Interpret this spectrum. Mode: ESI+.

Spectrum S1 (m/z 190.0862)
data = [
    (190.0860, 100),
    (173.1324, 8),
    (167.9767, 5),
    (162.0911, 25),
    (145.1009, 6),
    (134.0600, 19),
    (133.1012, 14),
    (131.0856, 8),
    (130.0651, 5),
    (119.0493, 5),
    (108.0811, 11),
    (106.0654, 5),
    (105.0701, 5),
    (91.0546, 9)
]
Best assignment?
Ion formula C11H12NO2+; adduct and structure open. Estimated probability 1.00. Eluted at 231 s.
Annotated peaks: 190.0860 precursor; 162.0911 C10H12NO+; 134.0600 C8H8NO+; 131.0856 C10H11+; 130.0651 C9H8N+; 119.0493 C8H7O+; 108.0811 C7H10N+; 106.0654 C7H8N+; 105.0701 C8H9+; 91.0546 C7H7+
Ranked candidates: 3-[N-(4-methylphenyl)carbamoyl]propanoic acid, Cc1ccc(NC(=O)CCC(=O)O)cc1 as [M+H-H2O]+: 0.30; 1-(4-Methylphenyl)pyrrolidine-2,5-dione, Cc1ccc(N2C(=O)CCC2=O)cc1 as [M+H]+: 0.06; something else: 0.64

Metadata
Source given for the study: Bike
MS platform: Q Exactive
Study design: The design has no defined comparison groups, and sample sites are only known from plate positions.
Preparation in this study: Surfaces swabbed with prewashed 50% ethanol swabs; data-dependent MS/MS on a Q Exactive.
Sample: material: swab of bike, helmet or lock surface; setting: bike and helmet surfaces; extract: 50% ethanol swab
Project: Wide MS Course Human Habitat Group 1
